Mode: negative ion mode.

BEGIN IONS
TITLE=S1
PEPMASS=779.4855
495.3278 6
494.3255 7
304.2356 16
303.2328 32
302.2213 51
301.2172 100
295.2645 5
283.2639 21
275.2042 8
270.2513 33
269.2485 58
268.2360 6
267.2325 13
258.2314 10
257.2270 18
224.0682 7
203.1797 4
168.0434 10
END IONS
C43H72O10P-; most likely C43H73O10P as [M-H]-. No structure assigned. It comes off at 10.2 min. CE 30.

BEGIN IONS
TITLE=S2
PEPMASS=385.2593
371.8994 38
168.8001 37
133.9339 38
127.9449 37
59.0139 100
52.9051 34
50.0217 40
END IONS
Best ion formula, uncertain: C21H37O6-. A better scan would help confirm this. Much of the strong signal is not assigned to this ion. The spectrum may be mixed. It comes off at 10.3 min. CE 30.

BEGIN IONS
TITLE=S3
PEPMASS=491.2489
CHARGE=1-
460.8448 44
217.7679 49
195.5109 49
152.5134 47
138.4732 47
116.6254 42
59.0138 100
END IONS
Best ion formula, uncertain: C23H39O11-. Another ion of the same compound would help confirm this. Much of the strong signal is not assigned to this ion. The spectrum may be mixed. It comes off at 10.3 min. CE 30.

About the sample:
Species: Caenorhabditis elegans
Mass spectrometer: Thermo Orbitrap ID-X Tribrid
Medium: NGM plates with OP50, 51 mM NaCl
Genotype: wild type
Time: day 1 adult
Method: negative mode lipidomics, C18
Material: whole worms (day 1 adults)
This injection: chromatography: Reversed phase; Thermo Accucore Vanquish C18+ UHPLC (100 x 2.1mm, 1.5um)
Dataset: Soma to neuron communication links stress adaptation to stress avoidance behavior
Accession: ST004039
